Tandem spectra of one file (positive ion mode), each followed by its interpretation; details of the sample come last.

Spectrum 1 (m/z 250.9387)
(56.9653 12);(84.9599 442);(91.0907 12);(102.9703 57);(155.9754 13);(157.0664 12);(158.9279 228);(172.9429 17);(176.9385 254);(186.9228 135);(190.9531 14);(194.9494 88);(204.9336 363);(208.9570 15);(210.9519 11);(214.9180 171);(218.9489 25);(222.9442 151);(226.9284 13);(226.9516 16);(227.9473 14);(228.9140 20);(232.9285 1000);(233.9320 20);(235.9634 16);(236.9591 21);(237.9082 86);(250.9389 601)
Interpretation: Likely inorganic or metal-containing ion. RT 0.3 min.

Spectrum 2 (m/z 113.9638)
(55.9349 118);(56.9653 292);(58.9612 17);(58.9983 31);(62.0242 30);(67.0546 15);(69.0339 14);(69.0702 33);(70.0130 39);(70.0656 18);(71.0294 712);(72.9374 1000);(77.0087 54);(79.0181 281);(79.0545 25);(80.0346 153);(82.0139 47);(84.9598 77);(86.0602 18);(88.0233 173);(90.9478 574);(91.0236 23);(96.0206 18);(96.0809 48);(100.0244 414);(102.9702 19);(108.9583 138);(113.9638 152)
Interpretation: Probably not a sample metabolite as such: iron adduct ion, FeC2H4NO+. This scan alone may not settle the call. RT 0.3 min.

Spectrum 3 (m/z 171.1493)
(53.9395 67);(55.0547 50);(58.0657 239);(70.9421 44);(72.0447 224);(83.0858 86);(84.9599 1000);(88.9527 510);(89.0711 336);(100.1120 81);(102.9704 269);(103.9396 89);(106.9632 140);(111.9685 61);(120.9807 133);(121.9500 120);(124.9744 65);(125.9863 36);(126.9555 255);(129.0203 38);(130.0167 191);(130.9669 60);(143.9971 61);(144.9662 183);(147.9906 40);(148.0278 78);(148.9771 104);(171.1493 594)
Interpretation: Ion formula C9H19N2O+; adduct and structure open. This scan alone may not settle the call. Some main peaks are unassigned, so the spectrum may be mixed. RT 0.3 min.

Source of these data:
Mass spectrometer: Q Exactive
Study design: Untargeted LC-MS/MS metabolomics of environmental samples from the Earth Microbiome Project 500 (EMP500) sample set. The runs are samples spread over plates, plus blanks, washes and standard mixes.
Run type: blank
Method: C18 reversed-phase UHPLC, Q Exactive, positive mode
Dataset: EMP 500 Metabolomics
